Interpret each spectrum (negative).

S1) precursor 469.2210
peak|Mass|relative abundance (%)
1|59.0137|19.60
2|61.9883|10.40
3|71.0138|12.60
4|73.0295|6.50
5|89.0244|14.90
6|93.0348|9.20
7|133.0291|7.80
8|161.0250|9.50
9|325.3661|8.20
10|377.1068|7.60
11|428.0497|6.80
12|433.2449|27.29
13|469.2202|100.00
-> Neutral losses: HCl to 433.2449. Low-mass fragments fit 93.0348 C6H5O-, 89.0244 C3H5O3-, 73.0295 C3H5O2-, 71.0138 C3H3O2-, 59.0137 C2H3O2-. No confident formula. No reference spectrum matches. Collision energy 27.5.

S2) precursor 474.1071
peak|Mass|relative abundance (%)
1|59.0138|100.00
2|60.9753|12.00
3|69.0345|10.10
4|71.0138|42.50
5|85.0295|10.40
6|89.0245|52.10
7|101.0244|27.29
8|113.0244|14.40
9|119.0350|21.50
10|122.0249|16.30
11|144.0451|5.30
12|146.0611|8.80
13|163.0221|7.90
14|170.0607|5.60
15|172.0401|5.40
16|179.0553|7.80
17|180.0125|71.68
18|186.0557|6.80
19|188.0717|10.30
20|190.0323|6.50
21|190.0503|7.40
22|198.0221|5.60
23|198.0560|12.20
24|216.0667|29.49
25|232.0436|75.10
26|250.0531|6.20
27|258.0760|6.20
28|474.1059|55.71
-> Low-mass fragments fit 146.0611 C9H8NO-, 119.0350 C4H7O4-, 113.0244 C5H5O3-, 101.0244 C4H5O3-, 89.0245 C3H5O3-, 85.0295 C4H5O2-, 71.0138 C3H3O2-, 69.0345 C4H5O-, 59.0138 C2H3O2-. No confident formula. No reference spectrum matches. Collision energy 27.5.

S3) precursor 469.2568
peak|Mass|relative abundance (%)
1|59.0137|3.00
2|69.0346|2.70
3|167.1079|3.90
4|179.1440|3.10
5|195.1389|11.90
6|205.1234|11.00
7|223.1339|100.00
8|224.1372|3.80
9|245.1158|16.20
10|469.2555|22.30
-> Ranked ion formulas (unconfirmed): C21H42O9P-, score 0.77. If right, neutral C21H43O9P, [M-H]-. If C21H42O9P-: fragment formulas: 245.1158 C8H22O6P-, 223.1339 C13H19O3-, 205.1234 C13H17O2-, 195.1389 C12H19O2-. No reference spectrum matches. Collision energy 27.5.

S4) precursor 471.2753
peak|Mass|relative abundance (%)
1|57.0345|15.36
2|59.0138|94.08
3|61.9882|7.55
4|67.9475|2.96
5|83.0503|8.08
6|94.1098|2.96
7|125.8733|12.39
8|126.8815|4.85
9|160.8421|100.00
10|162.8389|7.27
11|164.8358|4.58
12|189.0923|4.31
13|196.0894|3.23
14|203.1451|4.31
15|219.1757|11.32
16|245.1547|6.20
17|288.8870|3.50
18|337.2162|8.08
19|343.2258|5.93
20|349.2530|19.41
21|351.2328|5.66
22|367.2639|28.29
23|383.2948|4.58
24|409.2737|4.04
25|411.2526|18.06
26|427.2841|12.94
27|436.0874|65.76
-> Low-mass fragments fit 83.0503 C5H7O-, 59.0138 C2H3O2-, 57.0345 C3H5O-. No confident formula. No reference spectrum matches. Collision energy 27.5.

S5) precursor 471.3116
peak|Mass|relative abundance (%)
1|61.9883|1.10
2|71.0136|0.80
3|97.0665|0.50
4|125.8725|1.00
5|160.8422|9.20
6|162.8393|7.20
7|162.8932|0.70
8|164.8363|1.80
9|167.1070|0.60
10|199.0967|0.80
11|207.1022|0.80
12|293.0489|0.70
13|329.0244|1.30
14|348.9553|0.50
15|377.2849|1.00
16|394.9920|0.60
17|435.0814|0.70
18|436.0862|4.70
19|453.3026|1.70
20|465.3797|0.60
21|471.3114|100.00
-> Best ion formula, uncertain: C29H43O5-. Collision energy 27.5.

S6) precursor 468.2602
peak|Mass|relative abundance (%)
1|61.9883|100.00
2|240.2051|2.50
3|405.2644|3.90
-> Best ion formula, uncertain: C24H38NO8-. (p = 0.54). Collision energy 27.5.

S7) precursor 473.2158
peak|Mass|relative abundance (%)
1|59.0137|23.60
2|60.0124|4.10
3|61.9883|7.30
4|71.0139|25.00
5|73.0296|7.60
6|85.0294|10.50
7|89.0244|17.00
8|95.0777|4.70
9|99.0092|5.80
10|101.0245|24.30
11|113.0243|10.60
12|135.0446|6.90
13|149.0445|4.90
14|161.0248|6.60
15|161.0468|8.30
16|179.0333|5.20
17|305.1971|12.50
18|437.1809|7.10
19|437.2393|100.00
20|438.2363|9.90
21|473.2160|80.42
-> Neutral losses: HCl to 437.2393. Low-mass fragments fit 161.0468 C7H5N4O-, 113.0243 C5H5O3-, 101.0245 C4H5O3-, 99.0092 C4H3O3-, 89.0244 C3H5O3-, 85.0294 C4H5O2-, 73.0296 C3H5O2-, 71.0139 C3H3O2-, 59.0137 C2H3O2-. No confident formula. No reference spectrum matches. Collision energy 27.5.

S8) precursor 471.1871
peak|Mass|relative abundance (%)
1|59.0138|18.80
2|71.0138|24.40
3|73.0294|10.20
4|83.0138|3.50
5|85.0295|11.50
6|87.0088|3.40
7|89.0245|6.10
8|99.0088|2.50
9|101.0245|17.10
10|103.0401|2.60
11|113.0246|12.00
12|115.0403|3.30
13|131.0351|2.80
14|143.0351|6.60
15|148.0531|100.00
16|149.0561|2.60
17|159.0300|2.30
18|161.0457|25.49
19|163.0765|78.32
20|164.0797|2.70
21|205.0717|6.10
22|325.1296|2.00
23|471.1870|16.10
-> [M-H]- of C22H32O11; a weak lead is C=CCc1ccc(OC2OC(CO)C(O)C(O)C2OC2OC(C)C(O)C(O)C2O)c(OC)c1 or something close to it. (p = 0.51). Collision energy 27.5.
Fragment ions: 471.1870 C22H31O11- (precursor); 205.0717 C8H13O6-; 163.0765 C10H11O2-; 161.0457 C6H9O5-; 148.0531 C9H8O2-•; 143.0351 C6H7O4-; 113.0246 C5H5O3-; 101.0245 C4H5O3-; 89.0245 C3H5O3-; 85.0295 C4H5O2-; 73.0294 C3H5O2-; 71.0138 C3H3O2-; 59.0138 C2H3O2-
Candidates for C22H32O11 [M-H]-, with the chance of each: C=CCc1ccc(OC2OC(CO)C(O)C(O)C2OC2OC(C)C(O)C(O)C2O)c(OC)c1 (0.12); Eugenol rutinoside, C=CCc1ccc(OC2OC(COC3OC(C)C(O)C(O)C3O)C(O)C(O)C2O)c(OC)c1 (0.04); not listed (0.84)

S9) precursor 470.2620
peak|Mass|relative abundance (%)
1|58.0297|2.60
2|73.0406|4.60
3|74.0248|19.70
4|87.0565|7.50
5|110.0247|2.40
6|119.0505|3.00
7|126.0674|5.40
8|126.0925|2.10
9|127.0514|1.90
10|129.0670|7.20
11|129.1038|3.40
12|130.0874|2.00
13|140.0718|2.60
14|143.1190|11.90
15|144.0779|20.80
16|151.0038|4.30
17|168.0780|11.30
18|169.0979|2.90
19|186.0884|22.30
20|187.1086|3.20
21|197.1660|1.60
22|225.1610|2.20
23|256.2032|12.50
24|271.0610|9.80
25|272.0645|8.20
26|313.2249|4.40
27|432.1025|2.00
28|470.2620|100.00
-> Low-mass fragments fit 168.0780 C7H10N3O2-, 144.0779 C5H10N3O2-, 143.1190 C7H15N2O-, 140.0718 C7H10NO2-, 130.0874 C6H12NO2-, 129.1038 C6H13N2O-, 129.0670 C5H9N2O2-, 127.0514 C5H7N2O2-, 126.0925 C7H12NO-, 126.0674 C5H8N3O-, 110.0247 C5H4NO2-, 87.0565 C3H7N2O-, 74.0248 C2H4NO2-, 73.0406 C2H5N2O-, 58.0297 C2H4NO-. Ranked ion formulas (unconfirmed): C21H36N5O7-, score 0.26. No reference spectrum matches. Collision energy 27.5.

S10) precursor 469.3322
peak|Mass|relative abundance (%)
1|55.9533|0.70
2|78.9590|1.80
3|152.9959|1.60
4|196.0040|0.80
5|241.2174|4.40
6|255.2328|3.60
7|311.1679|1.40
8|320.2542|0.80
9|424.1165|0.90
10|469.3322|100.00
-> Ion formula C30H45O4-; adduct and structure open. Collision energy 27.5.

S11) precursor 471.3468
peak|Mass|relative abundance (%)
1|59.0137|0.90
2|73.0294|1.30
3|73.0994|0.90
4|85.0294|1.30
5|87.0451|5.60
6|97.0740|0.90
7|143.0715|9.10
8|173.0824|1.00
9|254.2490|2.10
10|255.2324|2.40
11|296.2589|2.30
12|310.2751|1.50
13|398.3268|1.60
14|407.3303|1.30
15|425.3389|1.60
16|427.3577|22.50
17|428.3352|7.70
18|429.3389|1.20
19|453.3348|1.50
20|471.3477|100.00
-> Neutral losses: CO2 to 427.3577. Low-mass fragments fit 143.0715 C7H11O3-, 87.0451 C4H7O2-, 85.0294 C4H5O2-, 73.0294 C3H5O2-. No confident formula. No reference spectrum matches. Collision energy 27.5.

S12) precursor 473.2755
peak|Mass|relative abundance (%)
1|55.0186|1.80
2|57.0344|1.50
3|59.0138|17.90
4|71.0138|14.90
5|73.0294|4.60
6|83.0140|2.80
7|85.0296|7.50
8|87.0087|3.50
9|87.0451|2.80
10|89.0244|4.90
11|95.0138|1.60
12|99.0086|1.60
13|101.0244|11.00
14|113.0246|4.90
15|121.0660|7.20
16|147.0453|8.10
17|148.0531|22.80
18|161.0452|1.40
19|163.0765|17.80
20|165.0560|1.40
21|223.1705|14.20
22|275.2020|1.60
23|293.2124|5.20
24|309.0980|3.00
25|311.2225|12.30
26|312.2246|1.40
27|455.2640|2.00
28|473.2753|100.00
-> Likely formula C24H42O9 ([M-H]-, ion C24H41O9-). (p = 0.80). Collision energy 27.5.
Fragment ions: 473.2753 C24H41O9- (precursor); 311.2225 C18H31O4-; 293.2124 C18H29O3-; 275.2020 C18H27O2-; 223.1705 C14H23O2-; 165.0560 C9H9O3-; 163.0765 C10H11O2-; 161.0452 C6H9O5-; 148.0531 C9H8O2-•; 147.0453 C9H7O2-; 121.0660 C8H9O-; 113.0246 C5H5O3-; 101.0244 C4H5O3-; 99.0086 C4H3O3-; 95.0138 C5H3O2-; 89.0244 C3H5O3-; 87.0451 C4H7O2-; 87.0087 C3H3O3-; 85.0296 C4H5O2-; 83.0140 C4H3O2-; 73.0294 C3H5O2-; 71.0138 C3H3O2-; 59.0138 C2H3O2-; 57.0344 C3H5O-; 55.0186 C3H3O-

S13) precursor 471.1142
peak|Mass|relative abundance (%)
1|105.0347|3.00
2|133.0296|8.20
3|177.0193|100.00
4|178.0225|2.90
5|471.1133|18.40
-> [M-H]- of C20H24O13; a weak lead is O=c1ccc2cc(OC3OC(COC4OCC(O)(CO)C4O)C(O)C(O)C3O)c(O)cc2o1 or something close to it. Class: Coumarins and derivatives. (p = 0.52). Collision energy 27.5.
Fragment ions: 471.1133 C20H23O13- (precursor); 177.0193 C9H5O4-; 133.0296 C8H5O2-
Candidates for C20H24O13 [M-H]-, with the chance of each: O=c1ccc2cc(OC3OC(COC4OCC(O)(CO)C4O)C(O)C(O)C3O)c(O)cc2o1 (0.07); O=c1ccc2cc(O)c(OC3OC(COC4OCC(O)(CO)C4O)C(O)C(O)C3O)cc2o1 (0.04); not listed (0.89)

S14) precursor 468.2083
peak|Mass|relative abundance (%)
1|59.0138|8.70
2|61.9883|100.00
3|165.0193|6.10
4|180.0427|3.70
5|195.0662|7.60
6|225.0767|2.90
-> Ranked ion formulas (unconfirmed): C19H34NO12-, score 0.90. If C19H34NO12-: fragments: 195.0662 C10H11O4-, 165.0193 C8H5O4-, 59.0138 C2H3O2-. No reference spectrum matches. Collision energy 27.5.

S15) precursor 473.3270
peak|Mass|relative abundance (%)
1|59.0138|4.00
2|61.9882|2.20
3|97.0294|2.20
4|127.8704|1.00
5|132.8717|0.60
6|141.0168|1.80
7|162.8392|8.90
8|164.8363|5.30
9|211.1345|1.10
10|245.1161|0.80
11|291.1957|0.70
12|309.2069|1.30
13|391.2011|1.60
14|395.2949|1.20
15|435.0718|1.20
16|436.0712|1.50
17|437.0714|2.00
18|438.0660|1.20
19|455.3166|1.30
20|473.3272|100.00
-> Best ion formula, uncertain: C29H45O5-. Collision energy 27.5.

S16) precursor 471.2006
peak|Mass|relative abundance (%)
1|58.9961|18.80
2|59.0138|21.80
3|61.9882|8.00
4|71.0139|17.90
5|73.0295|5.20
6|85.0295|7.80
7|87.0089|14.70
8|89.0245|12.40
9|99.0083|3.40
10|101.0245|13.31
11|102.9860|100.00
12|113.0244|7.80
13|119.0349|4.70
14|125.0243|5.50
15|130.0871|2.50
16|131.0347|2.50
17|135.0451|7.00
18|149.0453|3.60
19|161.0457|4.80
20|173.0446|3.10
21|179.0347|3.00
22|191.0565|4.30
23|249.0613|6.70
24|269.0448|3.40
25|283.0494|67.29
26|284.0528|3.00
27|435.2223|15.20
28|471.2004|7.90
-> Low-mass fragments fit 125.0243 C6H5O3-, 113.0244 C5H5O3-, 101.0245 C4H5O3-, 89.0245 C3H5O3-, 87.0089 C3H3O3-, 85.0295 C4H5O2-, 73.0295 C3H5O2-, 71.0139 C3H3O2-, 59.0138 C2H3O2-. No confident formula. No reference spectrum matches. Collision energy 27.5.

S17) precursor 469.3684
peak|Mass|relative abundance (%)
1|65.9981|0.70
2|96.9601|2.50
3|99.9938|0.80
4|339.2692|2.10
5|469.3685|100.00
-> Likely formula C31H50O3 ([M-H]-, ion C31H49O3-). Collision energy 27.5.

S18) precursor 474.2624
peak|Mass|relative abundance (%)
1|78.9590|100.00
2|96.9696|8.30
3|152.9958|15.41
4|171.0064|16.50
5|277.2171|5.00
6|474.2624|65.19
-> [M-H]- of C23H42NO7P; a weak lead is GP-NAE 18:3, CCC=CCC=CCC=CCCCCCCCC(=O)NCCOP(=O)(O)OCC(O)CO or something close to it. Class: Glycerophospholipids. (p = 0.58). Collision energy 27.5.
Fragment ions: 474.2624 C23H41NO7P- (precursor); 277.2171 C18H29O2-; 171.0064 C3H8O6P-; 152.9958 C3H6O5P-; 96.9696 H2O4P-; 78.9590 O3P-
Candidates for C23H42NO7P [M-H]-, with the chance of each: GP-NAE 18:3, CCC=CCC=CCC=CCCCCCCCC(=O)NCCOP(=O)(O)OCC(O)CO (0.58); CCC=CCC=CCC=CCCCCCCCC(=O)C(CN)OP(=O)(O)OCC(O)CO (0.06); not listed (0.36)

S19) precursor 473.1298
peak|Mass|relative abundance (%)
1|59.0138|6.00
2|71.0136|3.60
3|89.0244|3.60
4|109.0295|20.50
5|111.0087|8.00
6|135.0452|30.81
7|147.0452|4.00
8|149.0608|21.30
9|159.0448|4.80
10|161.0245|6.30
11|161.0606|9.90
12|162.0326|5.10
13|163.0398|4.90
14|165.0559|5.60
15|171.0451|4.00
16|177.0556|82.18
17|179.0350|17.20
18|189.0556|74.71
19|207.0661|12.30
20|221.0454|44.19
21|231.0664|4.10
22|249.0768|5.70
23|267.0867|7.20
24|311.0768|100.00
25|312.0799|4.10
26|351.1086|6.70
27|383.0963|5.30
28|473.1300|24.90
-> Likely formula C20H26O13 ([M-H]-, ion C20H25O13-). (p = 0.99). Collision energy 27.5.
Fragment ions: 473.1300 C20H25O13- (precursor); 351.1086 C17H19O8-; 249.0768 C13H13O5-; 231.0664 C13H11O4-; 221.0454 C11H9O5-; 207.0661 C11H11O4-; 189.0556 C11H9O3-; 179.0350 C9H7O4-; 177.0556 C10H9O3-; 171.0451 C11H7O2-; 165.0559 C9H9O3-; 163.0398 C9H7O3-; 161.0606 C10H9O2-; 161.0245 C9H5O3-; 159.0448 C10H7O2-; 149.0608 C9H9O2-; 147.0452 C9H7O2-; 135.0452 C8H7O2-; 111.0087 C5H3O3-; 109.0295 C6H5O2-; 59.0138 C2H3O2-
